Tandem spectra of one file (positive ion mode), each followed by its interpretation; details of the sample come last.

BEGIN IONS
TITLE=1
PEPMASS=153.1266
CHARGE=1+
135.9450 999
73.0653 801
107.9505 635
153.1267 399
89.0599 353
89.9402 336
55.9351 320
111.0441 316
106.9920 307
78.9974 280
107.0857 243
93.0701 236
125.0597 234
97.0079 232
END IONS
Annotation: Likely formula C10H16O ([M+H]+, ion C10H17O+). Much of the strong signal is not assigned to this ion. RT 2.8 min.

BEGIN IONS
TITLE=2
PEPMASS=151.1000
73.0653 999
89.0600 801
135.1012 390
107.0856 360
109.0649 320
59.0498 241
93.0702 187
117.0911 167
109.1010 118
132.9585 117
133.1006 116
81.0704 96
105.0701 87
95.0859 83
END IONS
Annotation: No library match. No formula scored well. Fragments with one fitting formula: 109.1010 C8H13+, 109.0649 C7H9O+, 107.0856 C8H11+, 105.0701 C8H9+, 95.0859 C7H11+, 93.0702 C7H9+, 81.0704 C6H9+. RT 2.9 min.

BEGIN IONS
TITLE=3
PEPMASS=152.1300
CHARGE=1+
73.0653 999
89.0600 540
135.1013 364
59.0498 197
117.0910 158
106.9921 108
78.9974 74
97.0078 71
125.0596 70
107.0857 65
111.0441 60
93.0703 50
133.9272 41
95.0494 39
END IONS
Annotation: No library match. No formula scored well. Fragments with one fitting formula: 107.0857 C8H11+. RT 2.9 min.

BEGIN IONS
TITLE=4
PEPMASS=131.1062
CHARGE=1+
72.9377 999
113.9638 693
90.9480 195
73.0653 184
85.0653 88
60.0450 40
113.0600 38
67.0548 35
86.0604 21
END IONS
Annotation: Likely formula C7H14O2 ([M+H]+, ion C7H15O2+). Much of the strong signal is not assigned to this ion. RT 2.7 min.

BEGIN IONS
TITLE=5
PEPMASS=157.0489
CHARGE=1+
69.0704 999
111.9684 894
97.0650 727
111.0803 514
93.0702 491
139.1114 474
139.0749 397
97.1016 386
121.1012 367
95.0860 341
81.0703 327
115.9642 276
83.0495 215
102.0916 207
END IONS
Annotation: Ion formula C7H9O4+; adduct and structure open. A better scan would help confirm this. Much of the strong signal is not assigned to this ion. RT 2.8 min.

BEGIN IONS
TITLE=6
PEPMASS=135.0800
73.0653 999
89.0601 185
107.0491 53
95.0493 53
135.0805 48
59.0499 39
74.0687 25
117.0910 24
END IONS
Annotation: Ion formula C9H11O+; adduct and structure open. RT 2.9 min.

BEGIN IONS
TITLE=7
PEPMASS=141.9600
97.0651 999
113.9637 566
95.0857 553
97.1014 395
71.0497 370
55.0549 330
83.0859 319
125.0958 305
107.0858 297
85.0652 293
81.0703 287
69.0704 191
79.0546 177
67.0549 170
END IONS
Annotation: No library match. No formula scored well. RT 2.8 min.

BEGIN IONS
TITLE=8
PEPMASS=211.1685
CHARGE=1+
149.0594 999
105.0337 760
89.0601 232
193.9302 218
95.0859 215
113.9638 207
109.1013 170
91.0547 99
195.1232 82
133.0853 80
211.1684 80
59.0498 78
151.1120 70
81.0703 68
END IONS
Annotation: Likely formula C13H22O2 ([M+H]+, ion C13H23O2+). Much of the strong signal is not assigned to this ion. RT 2.9 min.

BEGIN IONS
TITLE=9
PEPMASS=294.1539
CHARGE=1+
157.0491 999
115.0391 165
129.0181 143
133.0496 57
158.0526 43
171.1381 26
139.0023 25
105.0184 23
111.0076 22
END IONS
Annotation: Likely Triethyl citrate, CCOC(=O)CC(O)(CC(=O)OCC)C(=O)OCC (C12H20O7, [M+NH4]+). (p = 0.88). RT 2.8 min.
Annotated peaks: 157.0491 C7H9O4+ | 133.0496 C5H9O4+ | 129.0181 C5H5O4+ | 115.0391 C5H7O3+
Structure candidates for C12H20O7 [M+NH4]+, most likely first: Triethyl citrate, CCOC(=O)CC(O)(CC(=O)OCC)C(=O)OCC 0.88 | other 0.12

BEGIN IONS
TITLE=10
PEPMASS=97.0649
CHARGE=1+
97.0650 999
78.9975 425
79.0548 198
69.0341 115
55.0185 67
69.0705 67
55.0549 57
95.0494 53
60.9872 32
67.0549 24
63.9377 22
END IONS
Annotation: Ion formula probably C6H9O+. A better scan would help confirm this. (p = 0.89). RT 2.8 min.
Annotated peaks: 97.0650 C6H9O+ precursor | 79.0548 C6H7+ | 69.0705 C5H9+ | 69.0341 C4H5O+ | 67.0549 C5H7+ | 55.0549 C4H7+ | 55.0185 C3H3O+

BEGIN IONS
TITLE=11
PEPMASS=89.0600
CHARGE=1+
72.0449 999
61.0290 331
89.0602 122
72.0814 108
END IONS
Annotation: Ion formula C4H9O2+; adduct and structure open. A better scan would help confirm this. Much of the strong signal is not assigned to this ion. RT 2.7 min.

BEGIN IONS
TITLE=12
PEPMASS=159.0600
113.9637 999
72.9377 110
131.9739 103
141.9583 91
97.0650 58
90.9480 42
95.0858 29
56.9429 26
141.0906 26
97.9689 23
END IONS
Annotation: Reads as inorganic or metal-containing ion. (p = 0.80). RT 2.8 min.

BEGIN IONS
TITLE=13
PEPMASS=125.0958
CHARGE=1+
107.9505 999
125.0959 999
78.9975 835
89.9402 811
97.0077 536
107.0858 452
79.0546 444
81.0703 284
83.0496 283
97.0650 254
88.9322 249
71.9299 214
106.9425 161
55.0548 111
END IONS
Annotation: Ion formula C8H13O+; adduct and structure open. A better scan would help confirm this. Much of the strong signal is not assigned to this ion. RT 2.8 min.

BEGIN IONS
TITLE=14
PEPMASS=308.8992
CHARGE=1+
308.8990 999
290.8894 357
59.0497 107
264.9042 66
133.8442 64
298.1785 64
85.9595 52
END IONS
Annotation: Reads as inorganic or metal-containing ion. (p = 0.65). RT 2.8 min.

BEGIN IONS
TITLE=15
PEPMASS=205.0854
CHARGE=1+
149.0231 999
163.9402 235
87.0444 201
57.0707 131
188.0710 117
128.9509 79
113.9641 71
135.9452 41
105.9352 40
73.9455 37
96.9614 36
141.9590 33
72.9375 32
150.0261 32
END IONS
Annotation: Ion formula C12H13O3+; adduct and structure open. A better scan would help confirm this. (p = 0.97). RT 2.7 min.
Annotated peaks: 149.0231 C8H5O3+ | 87.0444 C4H7O2+ | 57.0707 C4H9+

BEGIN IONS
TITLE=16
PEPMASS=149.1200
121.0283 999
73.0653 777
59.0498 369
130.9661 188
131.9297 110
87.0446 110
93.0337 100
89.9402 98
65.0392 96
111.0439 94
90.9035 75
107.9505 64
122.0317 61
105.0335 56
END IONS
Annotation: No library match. No formula scored well. RT 2.8 min.

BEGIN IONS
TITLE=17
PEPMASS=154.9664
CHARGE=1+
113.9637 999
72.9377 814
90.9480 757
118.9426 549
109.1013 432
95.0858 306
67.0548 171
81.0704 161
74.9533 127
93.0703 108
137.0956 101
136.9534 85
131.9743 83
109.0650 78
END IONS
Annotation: Probably not a sample metabolite as such: iron adduct ion, FeC4H5NO2+. (p = 0.92). RT 2.6 min.

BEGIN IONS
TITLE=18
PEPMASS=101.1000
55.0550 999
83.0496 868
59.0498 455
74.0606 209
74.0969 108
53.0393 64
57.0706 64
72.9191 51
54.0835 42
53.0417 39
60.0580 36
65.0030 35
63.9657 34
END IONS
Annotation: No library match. No formula scored well. RT 2.9 min.

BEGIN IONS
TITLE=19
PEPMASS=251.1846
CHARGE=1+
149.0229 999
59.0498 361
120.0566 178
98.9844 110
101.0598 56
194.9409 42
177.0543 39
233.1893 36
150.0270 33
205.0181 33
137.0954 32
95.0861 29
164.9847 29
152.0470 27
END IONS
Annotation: Ion formula probably C12H27O5+. This spectrum alone may not be enough to confirm it. Much of the strong signal is not assigned to this ion. RT 2.8 min.

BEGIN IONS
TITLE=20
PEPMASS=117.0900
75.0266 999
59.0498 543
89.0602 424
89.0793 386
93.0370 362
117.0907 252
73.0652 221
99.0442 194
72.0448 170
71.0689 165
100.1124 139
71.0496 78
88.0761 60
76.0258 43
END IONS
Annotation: Ion formula C6H13O2+; adduct and structure open. Much of the strong signal is not assigned to this ion. RT 2.9 min.

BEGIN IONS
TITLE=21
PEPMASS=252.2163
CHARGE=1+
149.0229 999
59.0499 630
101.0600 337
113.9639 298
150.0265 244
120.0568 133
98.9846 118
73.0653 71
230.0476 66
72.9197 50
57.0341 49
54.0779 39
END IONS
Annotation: Ion formula probably C12H30NO4+. This spectrum alone may not be enough to confirm it. Much of the strong signal is not assigned to this ion. RT 2.7 min.

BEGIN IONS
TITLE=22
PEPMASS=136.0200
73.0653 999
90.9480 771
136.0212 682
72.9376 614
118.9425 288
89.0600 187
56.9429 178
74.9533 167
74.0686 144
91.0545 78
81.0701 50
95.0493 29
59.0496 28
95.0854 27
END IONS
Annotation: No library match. No formula scored well. RT 2.8 min.

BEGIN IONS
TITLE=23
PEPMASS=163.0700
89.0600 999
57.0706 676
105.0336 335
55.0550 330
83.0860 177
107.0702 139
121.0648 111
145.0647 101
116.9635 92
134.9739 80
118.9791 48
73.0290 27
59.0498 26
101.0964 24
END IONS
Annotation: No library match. No formula scored well. Fragments with one fitting formula: 107.0702 C4H11O3+, 89.0600 C4H9O2+. Possible markers: 89.0600 (polyethylene glycol unit). RT 2.8 min.

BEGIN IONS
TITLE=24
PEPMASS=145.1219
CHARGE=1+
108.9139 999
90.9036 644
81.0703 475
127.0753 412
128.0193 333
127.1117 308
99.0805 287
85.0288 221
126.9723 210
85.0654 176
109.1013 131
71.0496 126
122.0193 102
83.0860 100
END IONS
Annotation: Likely formula C8H16O2 ([M+H]+, ion C8H17O2+). Much of the strong signal is not assigned to this ion. RT 2.7 min.

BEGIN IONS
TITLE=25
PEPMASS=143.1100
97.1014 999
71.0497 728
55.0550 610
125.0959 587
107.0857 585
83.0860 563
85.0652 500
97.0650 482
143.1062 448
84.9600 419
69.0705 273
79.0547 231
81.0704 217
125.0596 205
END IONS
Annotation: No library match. No formula scored well. RT 2.7 min.

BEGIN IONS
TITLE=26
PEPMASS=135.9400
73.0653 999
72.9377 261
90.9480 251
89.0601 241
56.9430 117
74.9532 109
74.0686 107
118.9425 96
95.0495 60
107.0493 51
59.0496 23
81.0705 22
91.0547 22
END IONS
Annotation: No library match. No formula scored well. RT 2.9 min.

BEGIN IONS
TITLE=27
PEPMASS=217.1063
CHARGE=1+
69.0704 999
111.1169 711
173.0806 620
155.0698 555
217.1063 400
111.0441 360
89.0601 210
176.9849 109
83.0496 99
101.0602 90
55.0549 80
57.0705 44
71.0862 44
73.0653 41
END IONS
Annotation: Likely formula C10H16O5 ([M+H]+, ion C10H17O5+). (p = 0.88). RT 2.8 min.
Annotated peaks: 217.1063 C10H17O5+ precursor | 173.0806 C8H13O4+ | 155.0698 C8H11O3+ | 111.1169 C8H15+ | 111.0441 C6H7O2+ | 101.0602 C5H9O2+ | 89.0601 C4H9O2+ | 83.0496 C5H7O+ | 73.0653 C4H9O+ | 71.0862 C5H11+ | 69.0704 C5H9+ | 57.0705 C4H9+ | 55.0549 C4H7+
Structure candidates, most likely first: Lactone G (AA-DEG), O=C1CCCCC(=O)OCCOCCO1 as [M+H]+ 0.30 | bis(2-hydroxyethyl) hexanedioate, O=C(CCCCC(=O)OCCO)OCCO as [M+H-H2O]+ 0.10 | 6-[2-(2-hydroxyethoxy)ethoxy]-6-oxohexanoic acid, O=C(O)CCCCC(=O)OCCOCCO as [M+H-H2O]+ 0.03 | other 0.57

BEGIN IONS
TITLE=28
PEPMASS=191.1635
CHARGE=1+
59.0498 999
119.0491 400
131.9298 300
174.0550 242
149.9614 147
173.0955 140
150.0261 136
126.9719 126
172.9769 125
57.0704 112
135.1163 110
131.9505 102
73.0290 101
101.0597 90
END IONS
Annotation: Likely formula C10H22O3 ([M+H]+, ion C10H23O3+). Much of the strong signal is not assigned to this ion. RT 2.9 min.

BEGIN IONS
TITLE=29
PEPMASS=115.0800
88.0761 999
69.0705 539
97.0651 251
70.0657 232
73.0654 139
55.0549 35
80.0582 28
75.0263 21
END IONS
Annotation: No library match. No formula scored well. RT 2.8 min.

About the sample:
Organisms in the study include: Bacteria, Fungi
MS platform: Q Exactive Plus
Study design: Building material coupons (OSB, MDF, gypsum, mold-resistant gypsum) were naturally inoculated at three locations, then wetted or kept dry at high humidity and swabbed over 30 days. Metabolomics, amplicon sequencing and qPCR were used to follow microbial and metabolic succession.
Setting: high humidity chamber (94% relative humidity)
Material: building material coupon swab
Study: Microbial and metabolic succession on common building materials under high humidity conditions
